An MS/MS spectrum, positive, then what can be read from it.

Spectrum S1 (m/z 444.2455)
87.0447 9 C4H7O2+
89.0613 13
103.0394 24 C4H7O3+
133.0852 17
147.0660 10
177.1136 9
191.0956 14 C11H13NO2+•
235.1210 14 C13H17NO3+•
435.7355 35
444.2462 100 precursor
Annotation: Ion formula probably C19H34N5O7+. The call may need more than this one scan. Confidence 0.51. Retention time: 0.3 min.

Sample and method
Study organism: Homo sapiens/Rattus norvegicus
Sample: method: QTOF positive mode
Dataset: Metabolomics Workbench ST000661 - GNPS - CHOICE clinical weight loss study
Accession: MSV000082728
